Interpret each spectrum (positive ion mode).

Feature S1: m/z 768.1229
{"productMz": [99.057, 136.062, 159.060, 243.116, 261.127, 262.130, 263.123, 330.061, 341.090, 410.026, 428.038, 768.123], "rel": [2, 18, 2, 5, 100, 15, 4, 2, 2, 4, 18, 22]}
Ion C21H37N7O16P3S+, likely [M+H]+ of C21H36N7O16P3S; structure open. Likely class: Purine nucleotides. Retention 14.6 min. Collision energy 15.
Chance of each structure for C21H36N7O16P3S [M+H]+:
- Coenzyme a, CC(C)(COP(=O)(O)OP(=O)(O)OCC1OC(n2cnc3c(N)ncnc32)C(O)C1OP(=O)(O)O)C(O)C(=O)NCCC(=O)NCCS: 30%
- not listed: 70%

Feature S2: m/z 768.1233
{"productMz": [88.022, 99.056, 132.048, 136.062, 159.059, 184.096, 243.116, 261.127, 262.130, 263.124, 330.061, 410.028, 428.037, 768.124], "rel": [3, 2, 2, 13, 6, 3, 5, 100, 13, 4, 2, 3, 17, 20], "label": ["", "", "", "", "C6H11N2OS+", "", "", "", "", "", "", "", "", "C21H37N7O16P3S+ precursor"]}
Ion C21H37N7O16P3S+, likely [M+H]+ of C21H36N7O16P3S; structure open. Likely class: Purine nucleotides. Retention 14.6 min. Collision energy 15.
Chance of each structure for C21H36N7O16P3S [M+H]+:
- Coenzyme a, CC(C)(COP(=O)(O)OP(=O)(O)OCC1OC(n2cnc3c(N)ncnc32)C(O)C1OP(=O)(O)O)C(O)C(=O)NCCC(=O)NCCS: 30%
- not listed: 70%

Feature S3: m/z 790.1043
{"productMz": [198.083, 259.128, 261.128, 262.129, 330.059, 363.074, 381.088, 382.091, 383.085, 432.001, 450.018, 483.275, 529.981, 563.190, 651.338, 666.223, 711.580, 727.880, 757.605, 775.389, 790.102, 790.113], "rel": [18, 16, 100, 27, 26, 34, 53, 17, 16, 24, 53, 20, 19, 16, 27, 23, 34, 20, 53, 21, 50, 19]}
Tentatively Coenzyme a, CC(C)(COP(=O)(O)OP(=O)(O)OCC1OC(n2cnc3c(N)ncnc32)C(O)C1OP(=O)(O)O)C(O)C(=O)NCCC(=O)NCCS (C21H36N7O16P3S, [M+Na]+). The spectrum may be mixed. Retention 14.6 min. Collision energy 15.

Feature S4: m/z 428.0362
{"productMz": [84.063, 112.086, 119.036, 124.078, 135.115, 136.061, 137.057, 137.068, 237.085, 295.827, 307.037, 343.144, 370.139, 390.134, 410.179, 413.087, 413.252, 414.189, 417.493], "rel": [10, 25, 9, 12, 12, 100, 29, 27, 10, 12, 12, 56, 17, 13, 10, 12, 34, 10, 15], "label": ["", "C5H10N3+", "", "", "", "", "", "", "", "", "", "", "", "", "", "", "", "", ""]}
Tentative composition C10H16N5O10P2+. Retention 14.6 min. Collision energy 15.

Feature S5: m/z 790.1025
{"productMz": [129.103, 214.073, 216.985, 243.121, 261.127, 262.124, 262.131, 312.049, 312.057, 314.962, 330.062, 334.034, 336.139, 363.077, 381.080, 381.090, 432.007, 450.018, 451.022, 529.975, 788.013, 790.106], "rel": [12, 11, 22, 18, 100, 13, 21, 18, 12, 11, 40, 16, 13, 28, 22, 25, 27, 45, 19, 18, 24, 54], "label": ["C6H13N2O+", "", "", "", "", "", "", "", "", "", "", "", "", "", "", "", "", "", "", "", "", "C21H36N7NaO16P3S+ precursor"]}
Tentatively Coenzyme a, CC(C)(COP(=O)(O)OP(=O)(O)OCC1OC(n2cnc3c(N)ncnc32)C(O)C1OP(=O)(O)O)C(O)C(=O)NCCC(=O)NCCS (C21H36N7O16P3S, [M+Na]+). Retention 14.6 min. Collision energy 15.
Chance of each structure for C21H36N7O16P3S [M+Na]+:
- Coenzyme a, CC(C)(COP(=O)(O)OP(=O)(O)OCC1OC(n2cnc3c(N)ncnc32)C(O)C1OP(=O)(O)O)C(O)C(=O)NCCC(=O)NCCS: 62%
- CC(C)(COP(=O)(O)OP(=O)(O)OCC1OC(n2cnc3c(N)ncnc32)C(OP(=O)(O)O)C1O)C(O)C(=O)NCCC(=O)NCCS: 8%
- not listed: 30%

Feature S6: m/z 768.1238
{"productMz": [88.022, 99.055, 136.062, 142.087, 159.060, 175.056, 184.096, 195.004, 243.116, 261.127, 262.130, 263.122, 341.094, 410.024, 428.037, 768.121], "rel": [2, 2, 11, 4, 5, 2, 4, 2, 6, 100, 19, 6, 2, 2, 22, 25], "label": ["", "", "", "C7H12NO2+", "", "", "", "", "", "", "", "", "", "", "", "C21H37N7O16P3S+ precursor"]}
Ion C21H37N7O16P3S+, likely [M+H]+ of C21H36N7O16P3S; structure open. Likely class: Purine nucleotides. Retention 14.5 min. Collision energy 15.
Chance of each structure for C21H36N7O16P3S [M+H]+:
- Coenzyme a, CC(C)(COP(=O)(O)OP(=O)(O)OCC1OC(n2cnc3c(N)ncnc32)C(O)C1OP(=O)(O)O)C(O)C(=O)NCCC(=O)NCCS: 30%
- not listed: 70%

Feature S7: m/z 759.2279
{"productMz": [84.046, 98.060, 116.144, 126.055, 138.055, 144.067, 168.068, 186.075, 186.081, 204.087, 363.168, 365.313, 380.119, 402.690, 504.222, 543.834, 593.298, 649.317, 678.332, 688.517, 694.601, 749.717], "rel": [19, 10, 13, 33, 100, 31, 30, 10, 16, 13, 9, 10, 54, 10, 9, 9, 9, 8, 11, 15, 9, 22], "label": ["C4H6NO+", "C5H8NO+", "C7H18N+", "C6H8NO2+", "C7H8NO2+", "", "", "C8H12NO4+", "", "C8H14NO5+", "C22H23N2O3+", "", "C14H22NO11+", "", "", "", "", "", "", "", "", ""]}
Tentative composition C28H43N2O22+. The spectrum may be mixed. Retention 14.7 min. Collision energy 15.

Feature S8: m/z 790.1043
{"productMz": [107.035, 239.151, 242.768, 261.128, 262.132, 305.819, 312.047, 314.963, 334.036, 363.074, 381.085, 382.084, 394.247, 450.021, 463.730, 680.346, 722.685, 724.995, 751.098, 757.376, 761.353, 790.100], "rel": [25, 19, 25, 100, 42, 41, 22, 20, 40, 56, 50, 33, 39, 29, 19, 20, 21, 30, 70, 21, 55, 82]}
Tentatively Coenzyme a, CC(C)(COP(=O)(O)OP(=O)(O)OCC1OC(n2cnc3c(N)ncnc32)C(O)C1OP(=O)(O)O)C(O)C(=O)NCCC(=O)NCCS (C21H36N7O16P3S, [M+Na]+). The spectrum may be mixed. Retention 14.6 min. Collision energy 15.
Chance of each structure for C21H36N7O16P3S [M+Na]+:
- Coenzyme a, CC(C)(COP(=O)(O)OP(=O)(O)OCC1OC(n2cnc3c(N)ncnc32)C(O)C1OP(=O)(O)O)C(O)C(=O)NCCC(=O)NCCS: 62%
- not listed: 38%

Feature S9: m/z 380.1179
{"productMz": [69.034, 72.045, 84.045, 93.071, 96.045, 97.030, 98.058, 120.084, 136.059, 138.052, 138.057, 144.061, 150.051, 168.065, 168.069, 191.091, 205.019, 230.268, 253.755, 257.063, 365.247, 366.950], "rel": [13, 29, 25, 41, 94, 13, 36, 37, 13, 69, 100, 19, 32, 29, 20, 13, 25, 60, 29, 31, 21, 17], "label": ["C4H5O+", "C3H6NO+", "C4H6NO+", "C7H9+", "C5H6NO+", "C5H5O2+", "C5H8NO+", "", "C4H10NO4+", "", "", "", "", "C8H10NO3+", "", "C8H15O5+", "C3H9O10+", "", "", "C11H13O7+", "", ""]}
Tentative composition C14H22NO11+. Retention 14.7 min. Collision energy 15.
Chance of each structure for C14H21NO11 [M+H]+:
- CC(=O)NC1C(O)OC(CO)C(O)C1OC1OC(C(=O)O)=CC(O)C1O: 39%
- CC(=O)NC1C(O)OC(CO)C(OC2OC(C(=O)O)=CC(O)C2O)C1O: 3%
- not listed: 58%

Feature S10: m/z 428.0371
{"productMz": [118.997, 122.096, 127.957, 129.071, 132.904, 136.063, 137.906, 139.091, 148.112, 150.037, 194.155, 213.117, 214.076, 219.129, 262.141, 288.141, 315.193, 329.145, 388.163, 413.285, 428.040], "rel": [9, 9, 9, 4, 5, 100, 5, 8, 12, 6, 4, 6, 4, 9, 8, 6, 11, 6, 25, 4, 8], "label": ["C3H3O5+", "C8H12N+", "", "", "", "", "", "", "", "", "", "", "", "", "", "", "", "", "", "", "C10H16N5O10P2+ precursor"]}
Tentative composition C10H16N5O10P2+. Retention 14.6 min. Collision energy 15.
Chance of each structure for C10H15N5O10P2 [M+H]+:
- Adenosine 5'-diphosphate, Nc1ncnc2c1ncn2C1OC(COP(=O)(O)OP(=O)(O)O)C(O)C1O: 6%
- adenosine-2'-5'-diphosphate, Nc1ncnc2c1ncn2C1OC(COP(=O)(O)O)C(O)C1OP(=O)(O)O: 3%
- Adenosine 3',5'-diphosphate, Nc1ncnc2c1ncn2C1OC(COP(=O)(O)O)C(OP(=O)(O)O)C1O: 3%
- not listed: 88%

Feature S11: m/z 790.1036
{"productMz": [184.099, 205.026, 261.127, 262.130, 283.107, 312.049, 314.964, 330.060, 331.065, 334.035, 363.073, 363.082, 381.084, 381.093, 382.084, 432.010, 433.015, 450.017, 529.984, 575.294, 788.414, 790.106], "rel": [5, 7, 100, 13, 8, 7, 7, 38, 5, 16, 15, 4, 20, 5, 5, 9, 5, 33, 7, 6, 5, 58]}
Likely Coenzyme a, CC(C)(COP(=O)(O)OP(=O)(O)OCC1OC(n2cnc3c(N)ncnc32)C(O)C1OP(=O)(O)O)C(O)C(=O)NCCC(=O)NCCS (C21H36N7O16P3S, [M+Na]+). Likely class: Purine nucleotides. Retention 14.6 min. Collision energy 15.
Chance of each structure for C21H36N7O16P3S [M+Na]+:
- Coenzyme a, CC(C)(COP(=O)(O)OP(=O)(O)OCC1OC(n2cnc3c(N)ncnc32)C(O)C1OP(=O)(O)O)C(O)C(=O)NCCC(=O)NCCS: 83%
- CC(C)(COP(=O)(O)OP(=O)(O)OCC1OC(n2cnc3c(N)ncnc32)C(OP(=O)(O)O)C1O)C(O)C(=O)NCCC(=O)NCCS: 4%
- not listed: 13%

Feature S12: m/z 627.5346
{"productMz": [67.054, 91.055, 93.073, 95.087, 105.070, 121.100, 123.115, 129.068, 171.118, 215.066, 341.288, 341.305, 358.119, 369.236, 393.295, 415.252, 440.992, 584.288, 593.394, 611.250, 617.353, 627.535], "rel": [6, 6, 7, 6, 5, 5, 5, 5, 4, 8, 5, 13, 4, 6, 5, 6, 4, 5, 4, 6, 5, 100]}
Tentative composition C41H71O4+. The call may need more than this one scan. Retention 14.5 min. Collision energy 15.

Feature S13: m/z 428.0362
{"productMz": [95.048, 97.028, 119.033, 136.063, 137.067, 185.137, 241.125, 291.094, 323.300, 328.232, 330.069, 331.134, 411.014, 411.176], "rel": [12, 18, 10, 100, 17, 24, 10, 15, 12, 8, 19, 7, 23, 17], "label": ["", "C5H5O2+", "", "", "", "", "", "C9H15N4O7+", "", "", "", "", "", ""]}
Tentatively Adenosine 5'-diphosphate, Nc1ncnc2c1ncn2C1OC(COP(=O)(O)OP(=O)(O)O)C(O)C1O or a related isomer (C10H15N5O10P2, [M+H]+). Retention 14.7 min. Collision energy 15.
Chance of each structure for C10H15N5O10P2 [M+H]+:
- Adenosine 3',5'-diphosphate, Nc1ncnc2c1ncn2C1OC(COP(=O)(O)O)C(OP(=O)(O)O)C1O: 17%
- adenosine-2'-5'-diphosphate, Nc1ncnc2c1ncn2C1OC(COP(=O)(O)O)C(O)C1OP(=O)(O)O: 7%
- Adenosine 5'-diphosphate, Nc1ncnc2c1ncn2C1OC(COP(=O)(O)OP(=O)(O)O)C(O)C1O: 5%
- not listed: 71%

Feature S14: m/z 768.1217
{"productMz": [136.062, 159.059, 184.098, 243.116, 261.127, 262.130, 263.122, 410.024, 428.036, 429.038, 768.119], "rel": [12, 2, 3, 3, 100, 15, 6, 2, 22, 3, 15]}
Ion C21H37N7O16P3S+, likely [M+H]+ of C21H36N7O16P3S; structure open. Likely class: Purine nucleotides. Retention 14.6 min. Collision energy 15.
Chance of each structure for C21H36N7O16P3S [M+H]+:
- Coenzyme a, CC(C)(COP(=O)(O)OP(=O)(O)OCC1OC(n2cnc3c(N)ncnc32)C(O)C1OP(=O)(O)O)C(O)C(=O)NCCC(=O)NCCS: 30%
- not listed: 70%

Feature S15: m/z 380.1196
{"productMz": [69.034, 72.045, 84.050, 85.030, 95.013, 96.045, 98.059, 119.035, 126.055, 127.058, 136.062, 138.056, 144.068, 163.149, 171.041, 186.076, 222.020, 238.180, 261.122, 261.132, 276.278, 325.206], "rel": [22, 14, 31, 22, 25, 46, 23, 16, 30, 51, 37, 100, 21, 16, 15, 55, 33, 37, 30, 18, 14, 26], "label": ["C4H5O+", "C3H6NO+", "", "C4H5O2+", "C5H3O2+", "C5H6NO+", "C5H8NO+", "", "C6H8NO2+", "", "", "C7H8NO2+", "", "", "", "C8H12NO4+", "", "", "", "C12H21O6+", "", ""]}
Ion C14H22NO11+, likely [M+H]+ of C14H21NO11; structure open. Likely class: Organooxygen compounds. Retention 14.7 min. Collision energy 15.
Chance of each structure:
- CC(=O)NC1C(O)OC(CO)C(O)C1OC1OC(C(=O)O)=CC(O)C1O as [M+H]+: 30%
- beta-GlcpA-(1->3)-GalpNAc, CC(=O)NC1C(O)OC(CO)C(O)C1OC1OC(C(=O)O)C(O)C(O)C1O as [M+H-H2O]+: 13%
- CC(=O)NC1C(O)OC(CO)C(OC2OC(C(=O)O)=CC(O)C2O)C1O as [M+H]+: 12%
- not listed: 45%

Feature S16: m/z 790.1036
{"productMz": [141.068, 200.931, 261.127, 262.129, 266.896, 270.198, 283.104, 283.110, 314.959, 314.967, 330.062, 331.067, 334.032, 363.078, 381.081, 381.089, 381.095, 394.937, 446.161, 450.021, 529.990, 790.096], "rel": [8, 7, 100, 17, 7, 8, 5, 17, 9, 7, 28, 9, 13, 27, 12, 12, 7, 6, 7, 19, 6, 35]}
Tentatively Coenzyme a, CC(C)(COP(=O)(O)OP(=O)(O)OCC1OC(n2cnc3c(N)ncnc32)C(O)C1OP(=O)(O)O)C(O)C(=O)NCCC(=O)NCCS (C21H36N7O16P3S, [M+Na]+). Retention 14.6 min. Collision energy 15.
Chance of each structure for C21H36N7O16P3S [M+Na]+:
- Coenzyme a, CC(C)(COP(=O)(O)OP(=O)(O)OCC1OC(n2cnc3c(N)ncnc32)C(O)C1OP(=O)(O)O)C(O)C(=O)NCCC(=O)NCCS: 56%
- CC(C)(COP(=O)(O)OP(=O)(O)OCC1OC(n2cnc3c(N)ncnc32)C(OP(=O)(O)O)C1O)C(O)C(=O)NCCC(=O)NCCS: 26%
- not listed: 18%

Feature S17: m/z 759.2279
{"productMz": [84.079, 126.056, 129.103, 138.055, 144.067, 168.065, 186.076, 204.085, 380.114, 380.122, 381.127, 427.280, 442.437, 461.193, 469.209, 602.266, 673.890, 702.871, 703.714, 729.633, 730.048, 742.183], "rel": [13, 28, 40, 100, 65, 18, 67, 37, 20, 47, 17, 17, 17, 16, 14, 13, 65, 13, 19, 13, 13, 19], "label": ["C5H10N+", "C6H8NO2+", "C6H13N2O+", "C7H8NO2+", "", "C8H10NO3+", "C8H12NO4+", "C8H14NO5+", "", "", "", "", "", "C16H33N2O13+", "C23H33O10+", "", "", "", "", "", "", ""]}
Tentative composition C28H43N2O22+. The spectrum may be mixed. Retention 14.7 min. Collision energy 15.
Chance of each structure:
- beta-GlcpA-(1->3)-GlcpNAc-(1->4)-GlcpA-(1->3)-GlcpNAc, CC(=O)NC1C(O)OC(CO)C(O)C1OC1OC(C(=O)O)C(OC2OC(CO)C(O)C(OC3OC(C(=O)O)C(O)C(O)C3O)C2NC(C)=O)C(O)C1O as [M+H-H2O]+: 18%
- CC(=O)NC1C(O)OC(CO)C(O)C1OC1OC(C(=O)O)C(OC2OC(CO)C(O)C(OC3OC(C(=O)O)=CC(O)C3O)C2NC(C)=O)C(O)C1O as [M+H]+: 12%
- CC(=O)NC1C(O)OC(CO)C(OC2OC(C(=O)O)C(OC3OC(CO)C(OC4OC(C(=O)O)=CC(O)C4O)C(O)C3NC(C)=O)C(O)C2O)C1O as [M+H]+: 5%
- not listed: 65%

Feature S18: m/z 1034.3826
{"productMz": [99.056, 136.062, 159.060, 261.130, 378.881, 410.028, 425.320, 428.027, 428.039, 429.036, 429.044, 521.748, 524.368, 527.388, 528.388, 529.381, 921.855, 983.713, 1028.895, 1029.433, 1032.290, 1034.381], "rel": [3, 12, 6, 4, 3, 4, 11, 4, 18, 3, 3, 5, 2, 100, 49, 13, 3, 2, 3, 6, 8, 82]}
Ion formula C39H71N7O17P3S+; adduct and structure open. Some main peaks are unassigned, so the spectrum may be mixed. Retention 14.5 min. Collision energy 15.

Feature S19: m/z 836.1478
{"productMz": [91.966, 99.055, 136.060, 136.063, 227.084, 261.124, 329.152, 329.160, 330.056, 330.157, 331.151, 331.159, 331.169, 410.026, 428.040, 429.045, 446.443, 642.428, 651.534, 652.536, 653.548, 836.150], "rel": [6, 13, 10, 25, 16, 9, 100, 32, 10, 32, 14, 12, 18, 11, 17, 13, 9, 6, 41, 24, 9, 53], "label": ["", "C4H7N2O+", "", "", "", "", "", "", "", "", "", "", "", "", "", "", "", "", "", "", "", "C25H41N7O17P3S+ precursor"]}
Likely 2,3-butenoyl CoA, CC=CC(=O)SCCNC(=O)CCNC(=O)C(O)C(C)(C)COP(=O)(O)OP(=O)(O)OCC1OC(n2cnc3c(N)ncnc32)C(O)C1OP(=O)(O)O or a close isomer (C25H40N7O17P3S, [M+H]+). Likely class: Fatty Acyls. The spectrum may be mixed. Retention 14.6 min. Collision energy 15.
Chance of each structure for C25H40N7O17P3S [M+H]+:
- 2,3-butenoyl CoA, CC=CC(=O)SCCNC(=O)CCNC(=O)C(O)C(C)(C)COP(=O)(O)OP(=O)(O)OCC1OC(n2cnc3c(N)ncnc32)C(O)C1OP(=O)(O)O: 43%
- methacrylyl-CoA, C=C(C)C(=O)SCCNC(=O)CCNC(=O)C(O)C(C)(C)COP(=O)(O)OP(=O)(O)OCC1OC(n2cnc3c(N)ncnc32)C(O)C1OP(=O)(O)O: 26%
- Cyclopropanecarboxyl-CoA, CC(C)(COP(=O)(O)OP(=O)(O)OCC1OC(n2cnc3c(N)ncnc32)C(O)C1OP(=O)(O)O)C(O)C(=O)NCCC(=O)NCCSC(=O)C1CC1: 5%
- CC=CC(=O)SCCNC(=O)CCNC(=O)C(O)C(C)(C)COP(=O)(O)OP(=O)(O)OCC1OC(n2cnc3c(N)ncnc32)C(OP(=O)(O)O)C1O: 4%
- not listed: 22%

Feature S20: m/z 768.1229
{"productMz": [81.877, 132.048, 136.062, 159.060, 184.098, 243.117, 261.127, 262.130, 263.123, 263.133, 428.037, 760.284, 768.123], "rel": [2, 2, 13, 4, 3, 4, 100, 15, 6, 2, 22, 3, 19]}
Ion C21H37N7O16P3S+, likely [M+H]+ of C21H36N7O16P3S; structure open. Likely class: Purine nucleotides. Retention 14.6 min. Collision energy 15.
Chance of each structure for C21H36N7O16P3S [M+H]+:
- Coenzyme a, CC(C)(COP(=O)(O)OP(=O)(O)OCC1OC(n2cnc3c(N)ncnc32)C(O)C1OP(=O)(O)O)C(O)C(=O)NCCC(=O)NCCS: 30%
- not listed: 70%

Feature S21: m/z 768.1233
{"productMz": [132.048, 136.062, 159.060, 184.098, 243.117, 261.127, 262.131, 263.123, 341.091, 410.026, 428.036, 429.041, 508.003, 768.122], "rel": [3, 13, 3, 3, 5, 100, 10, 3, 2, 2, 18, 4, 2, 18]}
Ion C21H37N7O16P3S+, likely [M+H]+ of C21H36N7O16P3S; structure open. Retention 14.6 min. Collision energy 15.
Chance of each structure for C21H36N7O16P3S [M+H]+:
- Coenzyme a, CC(C)(COP(=O)(O)OP(=O)(O)OCC1OC(n2cnc3c(N)ncnc32)C(O)C1OP(=O)(O)O)C(O)C(=O)NCCC(=O)NCCS: 30%
- not listed: 70%

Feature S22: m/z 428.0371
{"productMz": [100.041, 109.103, 119.037, 122.108, 136.063, 137.012, 137.064, 163.073, 185.078, 199.968, 200.125, 207.931, 214.141, 232.087, 255.146, 312.050, 320.294, 328.652, 330.055, 331.152, 386.211, 410.035], "rel": [13, 11, 10, 5, 100, 6, 15, 7, 7, 13, 10, 4, 10, 22, 7, 6, 5, 11, 9, 4, 9, 7], "label": ["", "", "", "", "", "", "", "", "", "", "", "", "", "", "", "C8H16N3O6P2+", "", "", "", "", "", ""]}
Tentatively Adenosine 5'-diphosphate, Nc1ncnc2c1ncn2C1OC(COP(=O)(O)OP(=O)(O)O)C(O)C1O or a related isomer (C10H15N5O10P2, [M+H]+). Retention 14.6 min. Collision energy 15.
Chance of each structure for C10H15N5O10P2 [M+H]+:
- Adenosine 5'-diphosphate, Nc1ncnc2c1ncn2C1OC(COP(=O)(O)OP(=O)(O)O)C(O)C1O: 9%
- adenosine-2'-5'-diphosphate, Nc1ncnc2c1ncn2C1OC(COP(=O)(O)O)C(O)C1OP(=O)(O)O: 4%
- not listed: 87%

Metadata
MS platform: Waters SYNAPT G2-S
